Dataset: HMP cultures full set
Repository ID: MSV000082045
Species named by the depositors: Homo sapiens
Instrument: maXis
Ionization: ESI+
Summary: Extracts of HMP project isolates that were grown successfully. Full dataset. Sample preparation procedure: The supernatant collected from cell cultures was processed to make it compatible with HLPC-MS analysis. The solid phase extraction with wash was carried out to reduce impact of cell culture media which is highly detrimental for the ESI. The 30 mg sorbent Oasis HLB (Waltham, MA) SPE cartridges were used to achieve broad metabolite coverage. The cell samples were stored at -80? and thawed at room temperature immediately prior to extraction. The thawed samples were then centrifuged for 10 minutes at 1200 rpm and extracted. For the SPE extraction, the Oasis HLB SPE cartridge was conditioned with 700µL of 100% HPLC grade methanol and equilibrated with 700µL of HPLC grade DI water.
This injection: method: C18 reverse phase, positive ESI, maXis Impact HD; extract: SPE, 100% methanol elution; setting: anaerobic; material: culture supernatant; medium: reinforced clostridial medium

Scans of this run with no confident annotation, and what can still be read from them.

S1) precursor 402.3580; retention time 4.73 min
major [above 50% of base peak]: 402.3581 [C23H48NO4+ precursor], 283.2628 [C18H35O2+]
moderate [10-50%]: 284.2656
minor [below 10%]: 359.1159, 354.9879, 353.9166, 344.9236, 321.0881, 270.0266, 207.0099, 193.9683, 167.0622, 164.0404, 149.0113, 140.0408, 120.1103, 95.0812, 81.0721
Identity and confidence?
[M]+ of C23H48NO4; a weak lead is 2-hexadecanoyloxyethyl-bis(2-hydroxyethyl)-methylazanium, CCCCCCCCCCCCCCCC(=O)OCC[N+](C)(CCO)CCO or something close to it. A better scan would help confirm this. (p = 0.64).
Possible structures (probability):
2-hexadecanoyloxyethyl-bis(2-hydroxyethyl)-methylazanium, CCCCCCCCCCCCCCCC(=O)OCC[N+](C)(CCO)CCO as [M]+, p=0.64
2-[2-[2-(methylamino)ethoxy]ethoxy]ethyl hexadecanoate, CCCCCCCCCCCCCCCC(=O)OCCOCCOCCNC as [M+H]+, p=0.03
other, p=0.33

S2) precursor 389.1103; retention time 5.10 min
major [above 50% of base peak]: 226.0437, 225.0422 [C11H7FN2NaO+], 223.0626 [C12H9FN2Na+]
moderate [10-50%]: 387.2485, 371.0073, 355.0764, 306.8996, 299.1040 [C16H17FNaO3+ loss of C2F2N2], 299.0613, 283.0282, 229.0208, 227.0241, 224.0616, 209.0134, 207.0335, 206.9243, 179.0407, 169.0360 [C8H6N2NaO+], 167.0518 [C6H9F2O3+], 149.0474 [C6H7FN2Na+]
minor [below 10%]: 367.0753, 345.9942, 317.0793 [C18H12F3O2+ loss of H5N2NaO], 281.0713, 260.0171, 220.1427, 133.0172, 80.9475
Best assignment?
[M+Na]+ of C18H17F3N2O3; best candidate, uncertain: Ridogrel, O=C(O)CCCCON=C(c1cccnc1)c1cccc(C(F)(F)F)c1. (p = 0.61).
Possible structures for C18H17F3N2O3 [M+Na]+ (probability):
Ridogrel, O=C(O)CCCCON=C(c1cccnc1)c1cccc(C(F)(F)F)c1, p=0.61
other, p=0.39

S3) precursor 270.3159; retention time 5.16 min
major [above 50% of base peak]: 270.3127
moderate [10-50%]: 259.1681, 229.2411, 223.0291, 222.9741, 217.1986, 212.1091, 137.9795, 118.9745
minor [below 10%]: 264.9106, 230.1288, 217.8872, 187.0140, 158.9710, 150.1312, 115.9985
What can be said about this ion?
Tentative composition C18H40N+.

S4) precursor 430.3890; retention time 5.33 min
major [above 50% of base peak]: 430.3909 [C25H52NO4+ precursor], 311.2949 [C20H39O2+]
moderate [10-50%]: 312.2952
minor [below 10%]: 428.0132, 408.8795, 405.9312, 383.0758, 382.9414, 376.9567, 360.9612, 339.0944, 315.2350, 313.3109 [C20H41O2+], 312.2632, 311.2150, 311.1481, 311.0444, 246.9140, 222.0628, 199.0335, 191.8582, 167.0585, 167.0080, 130.8737, 109.0997 [C8H13+], 105.0660, 95.0850 [C7H11+]
Identity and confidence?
Tentative composition C25H52NO4+. (p = 0.84)

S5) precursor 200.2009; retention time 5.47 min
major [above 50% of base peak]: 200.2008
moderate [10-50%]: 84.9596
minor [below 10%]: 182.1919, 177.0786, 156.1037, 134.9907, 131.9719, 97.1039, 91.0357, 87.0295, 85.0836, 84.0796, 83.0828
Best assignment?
C12H26NO+; most likely C12H25NO as [M+H]+. No structure assigned.

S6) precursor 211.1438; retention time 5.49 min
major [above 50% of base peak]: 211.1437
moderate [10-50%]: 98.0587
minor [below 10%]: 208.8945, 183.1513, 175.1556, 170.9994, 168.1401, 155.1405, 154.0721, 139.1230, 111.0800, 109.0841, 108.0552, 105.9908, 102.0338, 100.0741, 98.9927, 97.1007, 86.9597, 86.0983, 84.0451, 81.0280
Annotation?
C11H19N2O2+; most likely C11H18N2O2 as [M+H]+. No structure assigned.

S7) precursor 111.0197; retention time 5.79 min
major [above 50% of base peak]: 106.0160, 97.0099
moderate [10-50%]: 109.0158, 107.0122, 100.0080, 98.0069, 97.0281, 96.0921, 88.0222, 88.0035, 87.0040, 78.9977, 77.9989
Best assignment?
Tentative composition C2H8O3P+. A better scan would help confirm this. Some main peaks are unassigned, so the spectrum may be mixed.

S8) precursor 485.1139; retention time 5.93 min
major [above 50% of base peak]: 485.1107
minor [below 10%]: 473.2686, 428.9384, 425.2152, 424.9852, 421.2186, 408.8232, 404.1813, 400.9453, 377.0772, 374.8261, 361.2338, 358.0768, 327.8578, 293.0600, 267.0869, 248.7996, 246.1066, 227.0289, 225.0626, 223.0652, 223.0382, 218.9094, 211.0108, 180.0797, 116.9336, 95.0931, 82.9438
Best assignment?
Tentative composition C23H21F3N2NaO3S+. This ion alone may not settle the call.

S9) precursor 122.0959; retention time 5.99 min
major [above 50% of base peak]: 105.0688 [C8H9+ loss of NH3]
moderate [10-50%]: 122.0967 [C8H12N+ precursor]
minor [below 10%]: 109.6705, 106.8610
Best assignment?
Ion formula C8H12N+; adduct and structure open. Class: Benzene and substituted derivatives. A better scan would help confirm this. (p = 0.95)

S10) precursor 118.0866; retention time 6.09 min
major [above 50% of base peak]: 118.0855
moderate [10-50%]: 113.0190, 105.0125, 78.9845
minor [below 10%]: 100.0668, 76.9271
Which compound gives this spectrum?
Tentative composition C5H12NO2+.

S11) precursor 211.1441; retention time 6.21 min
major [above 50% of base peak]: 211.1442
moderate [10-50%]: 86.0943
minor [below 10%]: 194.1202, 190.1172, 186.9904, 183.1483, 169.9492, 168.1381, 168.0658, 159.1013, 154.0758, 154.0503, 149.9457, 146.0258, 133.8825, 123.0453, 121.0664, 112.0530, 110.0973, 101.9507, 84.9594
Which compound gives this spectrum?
C11H19N2O2+; most likely C11H18N2O2 as [M+H]+. No structure assigned.

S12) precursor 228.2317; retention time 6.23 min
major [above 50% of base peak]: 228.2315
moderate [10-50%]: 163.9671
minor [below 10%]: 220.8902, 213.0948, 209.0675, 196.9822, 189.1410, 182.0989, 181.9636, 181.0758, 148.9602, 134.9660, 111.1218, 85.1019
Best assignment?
Tentative composition C14H30NO+. A better scan would help confirm this.

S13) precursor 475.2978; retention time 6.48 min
major [above 50% of base peak]: 363.1725 [C20H28O4P+]
moderate [10-50%]: 419.2347 [C24H36O4P+ loss of C4H8], 307.1112, 251.0468
minor [below 10%]: 473.3521, 449.9985, 437.2948, 426.9581, 424.8279, 419.3367, 418.7228, 387.6660, 370.1232, 364.1767, 362.8339, 346.9347, 341.0337, 312.7595, 235.0371, 219.1159 [C17H15+], 215.0310, 206.0415, 175.0166, 167.0898, 153.0709, 147.1179, 123.0040, 96.9228
Best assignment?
[M+H]+ of C28H43O4P; best candidate, uncertain: bis(2,4-ditert-butylphenyl) hydrogen phosphate, CC(C)(C)c1ccc(OP(=O)(O)Oc2ccc(C(C)(C)C)cc2C(C)(C)C)c(C(C)(C)C)c1. A better scan would help confirm this. (p = 0.53).
Possible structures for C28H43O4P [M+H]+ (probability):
bis(2,4-ditert-butylphenyl) hydrogen phosphate, CC(C)(C)c1ccc(OP(=O)(O)Oc2ccc(C(C)(C)C)cc2C(C)(C)C)c(C(C)(C)C)c1, p=0.53
bis(3,5-ditert-butylphenyl) hydrogen phosphate, CC(C)(C)c1cc(OP(=O)(O)Oc2cc(C(C)(C)C)cc(C(C)(C)C)c2)cc(C(C)(C)C)c1, p=0.03
other, p=0.44

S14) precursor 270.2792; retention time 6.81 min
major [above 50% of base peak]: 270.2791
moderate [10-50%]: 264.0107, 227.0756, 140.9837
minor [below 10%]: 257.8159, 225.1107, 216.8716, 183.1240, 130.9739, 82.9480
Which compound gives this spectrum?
Tentative composition C17H36NO+. A better scan would help confirm this.

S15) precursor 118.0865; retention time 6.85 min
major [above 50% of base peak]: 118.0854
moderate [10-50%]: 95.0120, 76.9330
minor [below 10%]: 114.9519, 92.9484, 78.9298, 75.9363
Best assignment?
Tentative composition C5H12NO2+.

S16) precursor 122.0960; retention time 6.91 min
major [above 50% of base peak]: 122.0949 [C8H12N+ precursor], 105.0694 [C8H9+ loss of NH3]
moderate [10-50%]: 106.0736
minor [below 10%]: 119.0186, 113.0185, 105.0325, 98.9417, 79.0523
What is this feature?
Ion formula C8H12N+; adduct and structure open. A better scan would help confirm this. (p = 0.96)

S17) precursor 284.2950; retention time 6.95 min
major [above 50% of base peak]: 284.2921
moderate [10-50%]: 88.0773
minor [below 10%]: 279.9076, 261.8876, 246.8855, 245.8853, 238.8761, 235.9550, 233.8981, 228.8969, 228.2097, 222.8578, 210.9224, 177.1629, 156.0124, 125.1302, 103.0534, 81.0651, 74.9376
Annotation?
Tentative composition C18H38NO+.

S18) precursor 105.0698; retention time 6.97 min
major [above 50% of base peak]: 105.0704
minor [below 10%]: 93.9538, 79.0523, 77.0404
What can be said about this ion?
Ion formula C8H9+; adduct and structure open. A better scan would help confirm this.

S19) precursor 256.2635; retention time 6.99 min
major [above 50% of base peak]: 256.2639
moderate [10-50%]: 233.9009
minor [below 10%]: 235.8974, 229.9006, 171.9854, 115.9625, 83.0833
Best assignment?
Tentative composition C16H34NO+.
